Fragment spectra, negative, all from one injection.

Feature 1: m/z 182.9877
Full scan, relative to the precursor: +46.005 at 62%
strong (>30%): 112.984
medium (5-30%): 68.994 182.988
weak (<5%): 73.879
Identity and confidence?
Reads as inorganic or metal-containing ion. A better scan would help confirm this. Elutes at 15.0 min. Collision energy 21.5.

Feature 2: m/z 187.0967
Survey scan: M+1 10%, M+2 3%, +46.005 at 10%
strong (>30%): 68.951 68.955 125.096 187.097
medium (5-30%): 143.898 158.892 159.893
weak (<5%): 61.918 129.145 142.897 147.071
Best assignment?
Reads as inorganic or metal-containing ion. A better scan would help confirm this. Elutes at 15.2 min. Collision energy 21.5.

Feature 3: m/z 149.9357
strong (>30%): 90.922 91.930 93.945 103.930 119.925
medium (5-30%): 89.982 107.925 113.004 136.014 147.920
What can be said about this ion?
Reads as inorganic or metal-containing ion. Elutes at 15.0 min. Collision energy 21.5.

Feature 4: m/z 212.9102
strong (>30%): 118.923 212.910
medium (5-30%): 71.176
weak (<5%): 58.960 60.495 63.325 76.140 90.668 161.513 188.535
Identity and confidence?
Reads as inorganic or metal-containing ion. A better scan would help confirm this. Elutes at 15.2 min. Collision energy 21.5.

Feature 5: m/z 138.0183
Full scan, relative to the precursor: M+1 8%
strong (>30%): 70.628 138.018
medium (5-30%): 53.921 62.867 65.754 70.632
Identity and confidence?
Reads as inorganic or metal-containing ion. A better scan would help confirm this. Elutes at 15.2 min. Collision energy 21.5.

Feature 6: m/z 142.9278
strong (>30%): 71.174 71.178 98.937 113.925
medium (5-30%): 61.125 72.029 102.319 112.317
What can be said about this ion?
Reads as inorganic or metal-containing ion. A better scan would help confirm this. Elutes at 15.1 min. Collision energy 21.5.

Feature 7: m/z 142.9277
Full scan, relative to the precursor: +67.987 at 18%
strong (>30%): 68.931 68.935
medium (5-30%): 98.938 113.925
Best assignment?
Reads as inorganic or metal-containing ion. Elutes at 15.3 min. Collision energy 21.5.

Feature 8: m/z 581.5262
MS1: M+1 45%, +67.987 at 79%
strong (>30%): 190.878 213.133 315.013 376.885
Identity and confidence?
Tentative composition C35H69N2O4-. A better scan would help confirm this. Some main peaks are unassigned, so the spectrum may be mixed. Elutes at 15.2 min. Collision energy 21.5.

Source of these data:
Organism or sample type: Solanum lycopersicum
Mass spectrometer: Thermo Q Exactive Plus Orbitrap
This injection: treatment: hypoxia (48 h waterlogging); strain: Moneymaker; material: roots; extract: isopropanol/chloroform/methanol lipid extraction; method: C30 reversed phase, negative mode; chromatography: Reversed phase; Thermo Accucore C30 (150 x 2.1mm,2.6um)
Dataset: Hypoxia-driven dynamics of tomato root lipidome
